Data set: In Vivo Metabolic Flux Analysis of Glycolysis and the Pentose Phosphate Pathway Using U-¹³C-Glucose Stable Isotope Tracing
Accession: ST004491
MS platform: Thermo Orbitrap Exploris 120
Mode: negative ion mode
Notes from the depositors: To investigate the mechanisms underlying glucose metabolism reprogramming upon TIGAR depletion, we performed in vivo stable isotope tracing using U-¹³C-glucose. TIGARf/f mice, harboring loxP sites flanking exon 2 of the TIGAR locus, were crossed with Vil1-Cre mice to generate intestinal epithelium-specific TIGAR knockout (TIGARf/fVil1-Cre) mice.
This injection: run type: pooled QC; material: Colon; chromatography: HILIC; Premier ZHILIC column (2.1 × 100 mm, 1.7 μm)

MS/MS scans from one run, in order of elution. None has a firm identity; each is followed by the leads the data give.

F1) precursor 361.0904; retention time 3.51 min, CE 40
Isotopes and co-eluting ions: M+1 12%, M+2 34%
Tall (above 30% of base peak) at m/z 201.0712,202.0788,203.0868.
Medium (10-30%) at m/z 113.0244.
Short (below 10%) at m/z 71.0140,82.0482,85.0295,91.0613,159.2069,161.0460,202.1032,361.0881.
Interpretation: Candidate ion formulas, none certain: C22H17O3S- (77% of fragment height). The first would be C22H18O3S as [M-H]-. Under C22H17O3S-: assigned ions: 113.0244 C5H5O3-, 85.0295 C4H5O2-, 71.0140 C3H3O2-. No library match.

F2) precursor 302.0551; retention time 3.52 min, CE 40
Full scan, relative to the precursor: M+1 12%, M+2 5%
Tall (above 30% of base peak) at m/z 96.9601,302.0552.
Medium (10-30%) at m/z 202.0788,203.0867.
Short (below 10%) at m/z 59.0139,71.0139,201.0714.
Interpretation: By mass alone: 59.0139 C2H3O2-. Candidate ion formulas, none certain: C8H16NO9S- (55% of fragment height). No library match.

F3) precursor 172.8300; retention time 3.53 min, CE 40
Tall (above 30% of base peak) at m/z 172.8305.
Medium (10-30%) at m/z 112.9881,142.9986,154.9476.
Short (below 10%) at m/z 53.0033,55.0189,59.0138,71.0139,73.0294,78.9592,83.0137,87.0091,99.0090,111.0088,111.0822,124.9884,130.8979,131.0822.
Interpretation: No confident formula. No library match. The spectrum may be mixed.

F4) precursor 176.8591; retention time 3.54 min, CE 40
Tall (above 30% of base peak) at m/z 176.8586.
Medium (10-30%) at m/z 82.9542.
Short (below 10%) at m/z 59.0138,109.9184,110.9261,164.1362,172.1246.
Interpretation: Likely inorganic or metal-containing ion. (p = 0.65) The spectrum may be mixed.

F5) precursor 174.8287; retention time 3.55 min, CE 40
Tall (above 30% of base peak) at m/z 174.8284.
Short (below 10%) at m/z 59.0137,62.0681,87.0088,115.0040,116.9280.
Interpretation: No confident formula. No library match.

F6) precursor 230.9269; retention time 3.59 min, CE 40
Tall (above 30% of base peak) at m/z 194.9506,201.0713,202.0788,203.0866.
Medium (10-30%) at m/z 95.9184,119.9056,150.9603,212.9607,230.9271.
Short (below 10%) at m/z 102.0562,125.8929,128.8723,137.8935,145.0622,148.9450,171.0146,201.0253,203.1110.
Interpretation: Neutral losses: HCl to 194.9506, HPO3 to 150.9603. No confident formula. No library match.

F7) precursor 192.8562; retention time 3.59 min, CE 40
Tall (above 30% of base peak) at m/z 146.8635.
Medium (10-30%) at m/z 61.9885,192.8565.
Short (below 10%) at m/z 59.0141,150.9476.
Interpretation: Likely inorganic or metal-containing ion. (p = 0.80) The spectrum may be mixed.

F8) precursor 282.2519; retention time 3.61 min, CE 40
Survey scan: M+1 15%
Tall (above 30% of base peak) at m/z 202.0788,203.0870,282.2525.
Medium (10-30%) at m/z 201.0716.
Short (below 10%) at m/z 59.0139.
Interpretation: The ion is C18H33O2-. What was isolated is the M+1 isotope of that ion.

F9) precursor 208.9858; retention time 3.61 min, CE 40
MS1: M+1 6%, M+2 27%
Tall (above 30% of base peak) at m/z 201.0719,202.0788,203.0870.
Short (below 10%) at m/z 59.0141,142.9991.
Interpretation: The ion is C6H6ClO6-. This ion alone may not settle the call. Much of the strong signal is not assigned to this ion.

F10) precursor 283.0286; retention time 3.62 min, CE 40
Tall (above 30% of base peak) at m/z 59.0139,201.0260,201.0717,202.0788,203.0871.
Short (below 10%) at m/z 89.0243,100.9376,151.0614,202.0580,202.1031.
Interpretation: By mass alone: 89.0243 C3H5O3-, 59.0139 C2H3O2-. No confident formula. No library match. The spectrum may be mixed.

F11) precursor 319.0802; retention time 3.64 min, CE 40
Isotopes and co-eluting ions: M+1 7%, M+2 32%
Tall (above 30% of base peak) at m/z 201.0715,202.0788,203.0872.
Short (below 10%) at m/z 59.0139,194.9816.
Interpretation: By mass alone: 59.0139 C2H3O2-. Candidate ion formulas, none certain: C20H15O2S- (84% of fragment height). The first would be C20H16O2S as [M-H]-. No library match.

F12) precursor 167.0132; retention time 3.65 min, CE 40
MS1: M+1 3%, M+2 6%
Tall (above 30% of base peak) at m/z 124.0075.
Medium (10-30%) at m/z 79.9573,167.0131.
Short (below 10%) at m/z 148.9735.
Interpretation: Ion C3H7N2O4S-, likely [M-H]- of C3H8N2O4S; structure open. (p = 0.88).
Peaks: 124.0075 = C2H6NO3S- (HNCO lost); 167.0131 = precursor
Candidates for C3H8N2O4S [M-H]-, with the chance of each: 2-(carbamoylamino)ethanesulfonic acid, NC(=O)NCCS(=O)(=O)O: 48%; ethyl N-carbamoylsulfamate, CCOS(=O)(=O)NC(N)=O: 4%; 1-[carbamoyl(sulfino)amino]-2-hydroxyethane, NC(=O)N(CCO)S(=O)O: 3%; something else: 45%

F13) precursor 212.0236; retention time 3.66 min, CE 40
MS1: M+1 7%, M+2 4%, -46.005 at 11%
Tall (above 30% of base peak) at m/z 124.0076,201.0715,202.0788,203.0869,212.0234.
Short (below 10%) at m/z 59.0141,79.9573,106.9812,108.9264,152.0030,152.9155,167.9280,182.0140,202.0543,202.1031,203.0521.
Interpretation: Best ion formula, uncertain: C5H10NO6S-. Much of the strong signal is not assigned to this ion.

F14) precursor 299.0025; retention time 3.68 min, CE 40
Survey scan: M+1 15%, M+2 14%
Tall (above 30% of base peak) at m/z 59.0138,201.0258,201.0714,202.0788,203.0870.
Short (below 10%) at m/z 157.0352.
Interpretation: Neutral losses: H3PO4 to 201.0258. By mass alone: 59.0138 C2H3O2-. No confident formula. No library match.

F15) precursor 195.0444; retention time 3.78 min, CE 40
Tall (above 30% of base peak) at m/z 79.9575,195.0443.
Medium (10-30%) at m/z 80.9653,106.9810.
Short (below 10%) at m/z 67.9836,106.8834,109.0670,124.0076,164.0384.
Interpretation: Ion C5H11N2O4S-, likely [M-H]- of C5H12N2O4S; structure open. (p = 0.87).
Peaks: 80.9653 = HO3S- (C5H10N2O lost); 106.9810 = C2H3O3S- (C3H8N2O lost); 124.0076 = C2H6NO3S- (C3H5NO lost); 195.0443 = precursor
